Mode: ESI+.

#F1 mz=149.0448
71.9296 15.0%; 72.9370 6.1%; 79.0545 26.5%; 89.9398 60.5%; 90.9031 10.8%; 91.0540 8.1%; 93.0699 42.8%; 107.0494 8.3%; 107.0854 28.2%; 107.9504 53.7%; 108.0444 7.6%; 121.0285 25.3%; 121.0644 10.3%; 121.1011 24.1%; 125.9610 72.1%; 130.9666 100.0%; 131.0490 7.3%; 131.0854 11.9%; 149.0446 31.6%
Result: Small ions: 79.0545 C6H7+. Retention 2.9 min.

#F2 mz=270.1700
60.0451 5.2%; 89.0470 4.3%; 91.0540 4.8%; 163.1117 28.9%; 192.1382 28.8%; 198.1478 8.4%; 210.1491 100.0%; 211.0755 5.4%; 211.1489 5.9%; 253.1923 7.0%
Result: Best ion formula, uncertain: C14H24NO4+. Retention 2.9 min.
Peak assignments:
60.0451: C2H6NO+
91.0540: C7H7+
163.1117: C11H15O+
192.1382: C12H18NO+
210.1491: C12H20NO2+

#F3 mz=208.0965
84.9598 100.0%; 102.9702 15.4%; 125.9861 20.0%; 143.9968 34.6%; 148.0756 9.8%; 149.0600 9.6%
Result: Likely calcium adduct ion: CaC5H18N3O3+. Retention 2.8 min.

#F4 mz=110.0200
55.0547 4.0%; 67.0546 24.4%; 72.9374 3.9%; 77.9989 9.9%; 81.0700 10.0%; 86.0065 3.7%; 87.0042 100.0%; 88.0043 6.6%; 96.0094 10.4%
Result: Likely magnesium adduct ion: MgC2H4N3O+. This scan alone may not settle the call. Retention 2.7 min.

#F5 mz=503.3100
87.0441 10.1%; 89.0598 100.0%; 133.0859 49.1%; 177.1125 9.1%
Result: Formula candidates: C28H43N2O6+ (86% of fragment height). Small ions: 133.0859 C6H13O3+, 89.0598 C4H9O2+, 87.0441 C4H7O2+. Possible markers: 133.0859 (polyethylene glycol unit), 89.0598 (polyethylene glycol unit). Retention 2.8 min.

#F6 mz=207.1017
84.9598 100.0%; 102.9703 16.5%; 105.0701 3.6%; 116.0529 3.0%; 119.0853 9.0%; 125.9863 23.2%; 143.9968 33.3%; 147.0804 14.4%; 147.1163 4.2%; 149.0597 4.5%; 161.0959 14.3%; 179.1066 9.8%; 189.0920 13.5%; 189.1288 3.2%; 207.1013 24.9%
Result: Likely calcium adduct ion: CaC6H19N2O3+. Retention 2.8 min.

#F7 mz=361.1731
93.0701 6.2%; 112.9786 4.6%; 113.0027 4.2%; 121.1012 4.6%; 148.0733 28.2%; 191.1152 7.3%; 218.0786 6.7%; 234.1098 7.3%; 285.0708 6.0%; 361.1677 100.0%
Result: Small ions: 121.1012 C9H13+, 93.0701 C7H9+. Retention 2.9 min.

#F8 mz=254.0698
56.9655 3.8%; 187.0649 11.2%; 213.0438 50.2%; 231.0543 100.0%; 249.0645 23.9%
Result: Reads as metal adduct ion. Retention 2.7 min.

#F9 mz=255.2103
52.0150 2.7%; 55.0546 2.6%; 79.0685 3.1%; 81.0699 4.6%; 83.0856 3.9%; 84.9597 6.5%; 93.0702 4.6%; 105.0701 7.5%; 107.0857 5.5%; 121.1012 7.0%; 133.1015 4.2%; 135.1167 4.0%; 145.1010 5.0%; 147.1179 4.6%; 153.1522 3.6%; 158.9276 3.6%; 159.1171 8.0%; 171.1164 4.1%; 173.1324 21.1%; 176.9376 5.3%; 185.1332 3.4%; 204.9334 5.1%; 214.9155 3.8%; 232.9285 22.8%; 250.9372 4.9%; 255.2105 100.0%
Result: Composition C19H27+; not identified further. Retention 2.9 min.
Chance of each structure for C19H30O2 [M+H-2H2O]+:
CC12C=CCC1C1C(O)CC3CC(O)CCC3(C)C1CC2, p=0.07
CC12C=CC3C(CCC4CC(O)CCC43C)C1CCC2O, p=0.05
Cetadiol, CC12CCC3C(CC=C4CC(O)CCC43C)C1CC(O)C2, p=0.03
other, p=0.85
Peak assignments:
55.0546: C4H7+
81.0699: C6H9+
83.0856: C6H11+
93.0702: C7H9+
105.0701: C8H9+
107.0857: C8H11+
121.1012: C9H13+
133.1015: C10H13+
135.1167: C10H15+
145.1010: C11H13+
159.1171: C12H15+
171.1164: C13H15+
173.1324: C13H17+
185.1332: C14H17+
255.2105: C19H27+ (precursor)

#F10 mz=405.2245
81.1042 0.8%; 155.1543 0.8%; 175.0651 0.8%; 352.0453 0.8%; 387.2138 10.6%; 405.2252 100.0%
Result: C21H34NaO6+; most likely C21H34O6 as [M+Na]+. No structure assigned. Retention 2.9 min.
Chance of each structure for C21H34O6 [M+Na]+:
Stemphyloxin I, CCC(CO)C1C(C)(O)C(=O)C2CC(C)(O)CC(C)C2C1(C)C(=O)C=CO, p=0.35
Bicycloalternarene B, CC(=CCCC(C)(O)C1CC2=C(CCC(O)C2=O)O1)CCC(O)C(C)(C)O, p=0.07
Bicycloalternarene A, CC(C)=CCCC(C)(O)C(O)CCC(C)(O)C1CC2=C(CCC(O)C2=O)O1, p=0.05
other, p=0.53
Peak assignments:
387.2138: C21H32NaO5+
405.2252: C21H34NaO6+ (precursor)

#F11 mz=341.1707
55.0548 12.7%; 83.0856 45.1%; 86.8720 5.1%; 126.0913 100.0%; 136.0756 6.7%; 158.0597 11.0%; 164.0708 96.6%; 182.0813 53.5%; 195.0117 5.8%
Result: Best ion formula, uncertain: C16H25N2O6+. This scan alone may not settle the call. Retention 2.9 min.
Peak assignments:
55.0548: C4H7+
83.0856: C6H11+
126.0913: C7H12NO+
136.0756: C8H10NO+
158.0597: C10H8NO+
164.0708: C9H10NO2+
182.0813: C9H12NO3+

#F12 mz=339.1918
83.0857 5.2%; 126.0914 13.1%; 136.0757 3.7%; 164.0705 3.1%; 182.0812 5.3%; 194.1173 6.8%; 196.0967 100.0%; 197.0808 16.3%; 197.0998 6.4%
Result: Best ion formula, uncertain: C17H27N2O5+. This scan alone may not settle the call. Retention 2.8 min.
Peak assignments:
83.0857: C6H11+
126.0914: C7H12NO+
182.0812: C9H12NO3+
194.1173: C11H16NO2+
196.0967: C10H14NO3+
197.0808: C10H13O4+

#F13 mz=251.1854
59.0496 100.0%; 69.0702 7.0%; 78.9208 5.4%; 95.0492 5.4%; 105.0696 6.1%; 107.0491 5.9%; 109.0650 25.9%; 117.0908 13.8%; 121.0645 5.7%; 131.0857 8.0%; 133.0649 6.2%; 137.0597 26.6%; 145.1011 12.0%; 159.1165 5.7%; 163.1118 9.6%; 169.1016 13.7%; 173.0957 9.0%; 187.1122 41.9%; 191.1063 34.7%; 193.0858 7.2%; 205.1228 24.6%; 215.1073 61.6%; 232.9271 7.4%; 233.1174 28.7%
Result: Best ion formula, uncertain: C12H27O5+. This scan alone may not settle the call. Some main peaks are unassigned, so the spectrum may be mixed. Retention 2.9 min.

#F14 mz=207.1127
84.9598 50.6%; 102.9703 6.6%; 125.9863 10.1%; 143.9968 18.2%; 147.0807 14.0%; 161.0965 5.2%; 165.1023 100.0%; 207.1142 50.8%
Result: Likely calcium adduct ion: CaC5H19N4O2+. Retention 2.9 min.

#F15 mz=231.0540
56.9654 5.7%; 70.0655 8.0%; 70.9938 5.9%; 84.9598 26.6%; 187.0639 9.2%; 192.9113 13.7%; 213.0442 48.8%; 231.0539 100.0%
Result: Likely calcium adduct ion: CaC8H15O5+. This scan alone may not settle the call. Retention 2.7 min.

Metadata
Organism or sample type: Rattus norvegicus
MS platform: Q Exactive
Preparation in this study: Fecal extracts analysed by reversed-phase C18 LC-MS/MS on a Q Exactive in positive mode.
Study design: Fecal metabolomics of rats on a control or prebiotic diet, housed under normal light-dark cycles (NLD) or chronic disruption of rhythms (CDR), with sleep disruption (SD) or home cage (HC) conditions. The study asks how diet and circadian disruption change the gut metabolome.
Treatment: control diet
Setting: chronic disruption of rhythms
Material: feces
Dataset: ONR Primary - Rat - fecal
MassIVE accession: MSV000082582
